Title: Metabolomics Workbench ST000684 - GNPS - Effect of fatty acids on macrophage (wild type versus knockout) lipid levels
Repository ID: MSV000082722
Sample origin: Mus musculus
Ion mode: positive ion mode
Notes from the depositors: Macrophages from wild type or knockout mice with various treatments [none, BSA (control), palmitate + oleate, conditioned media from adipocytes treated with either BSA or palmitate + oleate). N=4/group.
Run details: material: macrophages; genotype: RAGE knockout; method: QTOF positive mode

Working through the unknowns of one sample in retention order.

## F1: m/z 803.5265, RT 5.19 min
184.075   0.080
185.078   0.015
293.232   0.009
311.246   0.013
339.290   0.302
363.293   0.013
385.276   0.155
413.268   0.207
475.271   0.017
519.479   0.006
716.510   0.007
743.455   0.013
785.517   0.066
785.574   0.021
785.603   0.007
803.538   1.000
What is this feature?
Tentative composition C46H76O9P+. Another ion of the same compound would help confirm this. Confidence 0.52.
Assigned peaks: 339.290 C21H39O3+; 385.276 C25H37O3+; 785.517 C46H74O8P+ (H2O lost)

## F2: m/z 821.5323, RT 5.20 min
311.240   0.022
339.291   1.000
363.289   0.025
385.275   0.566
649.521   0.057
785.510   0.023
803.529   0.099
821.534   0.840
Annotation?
Tentative composition C46H78O10P+.
Assigned peaks: 339.291 C21H39O3+; 385.275 C25H37O3+; 803.529 C46H76O9P+ (H2O lost); 821.534 precursor

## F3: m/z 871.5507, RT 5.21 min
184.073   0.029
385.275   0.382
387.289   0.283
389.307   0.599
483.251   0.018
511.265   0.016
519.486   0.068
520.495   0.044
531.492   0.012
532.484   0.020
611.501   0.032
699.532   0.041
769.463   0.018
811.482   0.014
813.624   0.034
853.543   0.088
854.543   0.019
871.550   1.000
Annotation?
Tentative composition C50H80O10P+.
Assigned peaks: 385.275 C25H37O3+; 387.289 C25H39O3+; 389.307 C25H41O3+; 853.543 C50H78O9P+ (H2O lost); 871.550 precursor

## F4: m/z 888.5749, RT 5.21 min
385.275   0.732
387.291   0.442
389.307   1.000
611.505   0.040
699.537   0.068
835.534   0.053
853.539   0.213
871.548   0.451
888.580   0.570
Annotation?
Tentative composition C50H83NO10P+.
Assigned peaks: 385.275 C25H37O3+; 387.291 C25H39O3+; 389.307 C25H41O3+; 853.539 C50H78O9P+ (H2O + NH3 lost); 871.548 C50H80O10P+ (NH3 lost); 888.580 precursor

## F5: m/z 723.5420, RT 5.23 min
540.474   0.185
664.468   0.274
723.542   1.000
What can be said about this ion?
A weak lead: SM 34:2;O2, C39H77N2O6P, [M+Na]+. Confidence 0.55.
Assigned peaks: 664.468 C36H68NNaO6P+ (C3H9N lost); 723.542 precursor

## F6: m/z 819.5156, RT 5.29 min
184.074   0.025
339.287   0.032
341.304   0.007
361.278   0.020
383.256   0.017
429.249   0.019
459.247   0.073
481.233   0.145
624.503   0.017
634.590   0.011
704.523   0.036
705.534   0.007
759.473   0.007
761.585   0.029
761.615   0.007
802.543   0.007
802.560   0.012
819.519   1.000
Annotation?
Tentative composition C44H77NaO10P+.
Assigned peaks: 341.304 C21H41O3+; 819.519 precursor

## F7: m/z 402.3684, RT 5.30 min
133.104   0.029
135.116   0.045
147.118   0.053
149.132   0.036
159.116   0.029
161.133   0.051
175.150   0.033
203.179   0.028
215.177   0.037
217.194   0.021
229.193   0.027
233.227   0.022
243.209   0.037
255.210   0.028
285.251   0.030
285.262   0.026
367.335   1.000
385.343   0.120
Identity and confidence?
Tentative formulas, best first: C22H48N3O3+, score 0.74. If right, neutral C22H47N3O3, [M+H]+. If C22H48N3O3+: fragments: 385.343 C22H45N2O3+, 367.335 C22H43N2O2+, 161.133 C12H17+, 147.118 C11H15+, 135.116 C10H15+. Losses from the precursor: NH3 to 385.343.

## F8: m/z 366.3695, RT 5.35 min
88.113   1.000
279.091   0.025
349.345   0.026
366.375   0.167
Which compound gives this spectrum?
Tentative composition C24H48NO+. Confidence 0.68.
Assigned peaks: 88.113 C5H14N+; 366.375 precursor

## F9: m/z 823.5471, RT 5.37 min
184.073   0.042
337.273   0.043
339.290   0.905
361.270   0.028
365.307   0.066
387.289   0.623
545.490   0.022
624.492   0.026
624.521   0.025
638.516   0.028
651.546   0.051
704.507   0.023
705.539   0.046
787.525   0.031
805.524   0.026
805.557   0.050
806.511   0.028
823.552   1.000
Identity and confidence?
Ion C46H80O10P+, likely [M+H]+ of C46H79O10P; structure open. Class: Glycerophospholipids. Confidence 0.85.
Assigned peaks: 337.273 C21H37O3+; 339.290 C21H39O3+; 365.307 C23H41O3+; 387.289 C25H39O3+; 823.552 precursor

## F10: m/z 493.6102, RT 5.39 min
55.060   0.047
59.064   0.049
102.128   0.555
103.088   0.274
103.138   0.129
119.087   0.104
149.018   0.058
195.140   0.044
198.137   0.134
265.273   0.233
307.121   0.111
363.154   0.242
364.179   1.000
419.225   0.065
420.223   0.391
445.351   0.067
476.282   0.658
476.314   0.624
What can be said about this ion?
Small ions: 119.087 C9H11+, 102.128 C6H16N+.

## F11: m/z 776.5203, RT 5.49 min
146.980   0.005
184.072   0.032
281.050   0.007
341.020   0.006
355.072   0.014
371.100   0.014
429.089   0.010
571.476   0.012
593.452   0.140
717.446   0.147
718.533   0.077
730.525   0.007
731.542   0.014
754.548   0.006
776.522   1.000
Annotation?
Probably PC 34:4, C42H76NO8P, as [M+Na]+. This scan alone may not settle the call. Confidence 0.77.
Assigned peaks: 717.446 C39H67NaO8P+ (C3H9N lost); 776.522 precursor

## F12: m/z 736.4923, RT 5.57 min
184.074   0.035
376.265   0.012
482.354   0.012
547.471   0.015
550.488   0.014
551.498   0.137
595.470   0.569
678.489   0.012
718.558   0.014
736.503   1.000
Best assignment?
Ion formula C41H71NO8P+; adduct and structure open.

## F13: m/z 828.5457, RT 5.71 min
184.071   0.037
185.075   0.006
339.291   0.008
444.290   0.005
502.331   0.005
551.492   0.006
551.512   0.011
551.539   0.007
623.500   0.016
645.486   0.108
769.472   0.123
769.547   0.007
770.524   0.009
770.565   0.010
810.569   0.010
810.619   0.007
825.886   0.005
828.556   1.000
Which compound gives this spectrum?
Ion C46H80NNaO8P+, likely [M+Na]+ of C46H80NO8P; structure open. Class: Glycerophospholipids. Confidence 0.90.
Assigned peaks: 339.291 C21H39O3+; 551.512 C37H68NaO+; 551.539 C36H71O3+; 769.472 C43H71NaO8P+ (C3H9N lost); 828.556 precursor

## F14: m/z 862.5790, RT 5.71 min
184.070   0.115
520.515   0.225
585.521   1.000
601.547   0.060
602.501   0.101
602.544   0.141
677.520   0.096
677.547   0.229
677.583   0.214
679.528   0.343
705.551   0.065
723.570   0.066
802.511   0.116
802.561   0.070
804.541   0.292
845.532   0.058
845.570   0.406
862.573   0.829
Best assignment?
Tentative composition C45H85NO12P+. This scan alone may not settle the call. Confidence 0.83.
Assigned peaks: 585.521 C39H69O3+; 677.547 C38H78O7P+; 677.583 C39H82O6P+; 723.570 C43H80O6P+; 802.561 C43H81NO10P+ (C2H4O2 lost); 804.541 C42H79NO11P+ (C3H6O lost); 862.573 precursor

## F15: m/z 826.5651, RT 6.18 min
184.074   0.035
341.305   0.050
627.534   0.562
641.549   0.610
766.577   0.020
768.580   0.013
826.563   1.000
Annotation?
Tentative composition C45H81NO10P+. Confidence 0.83.
Assigned peaks: 184.074 C5H15NO4P+; 341.305 C21H41O3+; 627.534 C41H71O4+; 641.549 C42H73O4+; 826.563 precursor

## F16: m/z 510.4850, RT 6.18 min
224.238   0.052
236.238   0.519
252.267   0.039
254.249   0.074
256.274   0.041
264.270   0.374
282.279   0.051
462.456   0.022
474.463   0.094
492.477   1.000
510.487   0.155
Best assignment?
A weak lead: Cer 32:1;O2, C32H63NO3, [M+H]+. Confidence 0.65.
Assigned peaks: 224.238 C15H30N+; 236.238 C16H30N+; 254.249 C16H32NO+; 264.270 C18H34N+; 282.279 C18H36NO+; 492.477 C32H62NO2+ (H2O lost); 510.487 precursor

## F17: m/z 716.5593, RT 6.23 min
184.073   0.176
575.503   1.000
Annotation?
Probably PC O-32:2, C40H78NO7P, as [M+H]+. Confidence 0.77.
Assigned peaks: 184.073 C5H15NO4P+; 575.503 C37H67O4+

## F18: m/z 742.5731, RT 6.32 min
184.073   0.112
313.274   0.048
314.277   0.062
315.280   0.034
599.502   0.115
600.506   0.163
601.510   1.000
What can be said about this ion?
Probably PC O-34:3, C42H80NO7P, as [M+H]+. This scan alone may not settle the call. Confidence 0.70.
Assigned peaks: 184.073 C5H15NO4P+; 313.274 C19H37O3+; 599.502 C39H67O4+

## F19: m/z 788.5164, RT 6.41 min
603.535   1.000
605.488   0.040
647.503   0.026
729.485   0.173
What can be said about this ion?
A weak lead: PE 38:5, C43H76NO8P, [M+Na]+. Another ion of the same compound would help confirm this. Confidence 0.68.

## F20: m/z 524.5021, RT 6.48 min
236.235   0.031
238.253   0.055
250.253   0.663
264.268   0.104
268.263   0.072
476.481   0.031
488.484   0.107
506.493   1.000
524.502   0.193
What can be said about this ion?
A weak lead: Cer 33:1;O2, C33H65NO3, [M+H]+. Confidence 0.52.
Assigned peaks: 238.253 C16H32N+; 250.253 C17H32N+; 264.268 C18H34N+; 268.263 C17H34NO+; 488.484 C33H62NO+ (2 H2O lost); 506.493 C33H64NO2+ (H2O lost); 524.502 precursor

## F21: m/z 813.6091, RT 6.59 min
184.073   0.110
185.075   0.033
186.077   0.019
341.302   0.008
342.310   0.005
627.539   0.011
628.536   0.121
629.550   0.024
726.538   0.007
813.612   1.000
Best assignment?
Ion C45H86N2O8P+, likely [M+NH4]+ of C45H82NO8P; structure open. This scan alone may not settle the call. Confidence 0.74.
Assigned peaks: 184.073 C5H15NO4P+; 726.538 C41H77NO7P+ (C4H9NO lost); 813.612 precursor
Ranked candidates for C45H82NO8P [M+NH4]+: PE-NMe2(18:0/20:4(5Z,8Z,11Z,14Z)), CCCCCC=CCC=CCC=CCC=CCCCC(=O)OC(COC(=O)CCCCCCCCCCCCCCCCC)COP(=O)(O)OCCN(C)C (4%); PE-NMe2(20:3(8Z,11Z,14Z)/18:1(9Z)), CCCCCC=CCC=CCC=CCCCCCCC(=O)OCC(COP(=O)(O)OCCN(C)C)OC(=O)CCCCCCCC=CCCCCCCCC (4%); other (92%)

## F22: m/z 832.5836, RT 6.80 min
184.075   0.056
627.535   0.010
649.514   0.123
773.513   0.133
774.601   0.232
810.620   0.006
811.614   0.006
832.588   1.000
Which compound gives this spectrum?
Tentative composition C46H84NNaO8P+. Class: Glycerophospholipids. This scan alone may not settle the call. Confidence 0.78.
Assigned peaks: 773.513 C43H75NaO8P+ (C3H9N lost); 832.588 precursor

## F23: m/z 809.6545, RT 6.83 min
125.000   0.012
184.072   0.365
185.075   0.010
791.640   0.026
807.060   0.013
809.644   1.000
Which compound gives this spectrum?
Ion C47H90N2O6P+, likely [M+H]+ of C47H89N2O6P; structure open. Confidence 0.83.
Assigned peaks: 184.072 C5H15NO4P+; 791.640 C47H88N2O5P+ (H2O lost); 809.644 precursor

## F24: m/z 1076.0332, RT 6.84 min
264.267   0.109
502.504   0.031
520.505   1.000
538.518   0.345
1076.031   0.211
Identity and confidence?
Ion formula C68H135N2O6+; adduct and structure open. Some main peaks are unassigned, so the spectrum may be mixed.

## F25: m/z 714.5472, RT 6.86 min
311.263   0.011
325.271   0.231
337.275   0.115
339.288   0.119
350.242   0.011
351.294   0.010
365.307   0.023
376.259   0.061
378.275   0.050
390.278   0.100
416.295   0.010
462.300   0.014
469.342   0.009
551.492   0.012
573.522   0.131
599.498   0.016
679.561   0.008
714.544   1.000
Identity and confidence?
Tentative composition C40H77NO7P+. This scan alone may not settle the call. Confidence 0.78.
Assigned peaks: 337.275 C21H37O3+; 339.288 C21H39O3+; 365.307 C23H41O3+; 376.259 C19H39NO4P+; 378.275 C19H41NO4P+; 416.295 C22H43NO4P+; 462.300 C23H45NO6P+; 573.522 C38H69O3+; 714.544 precursor
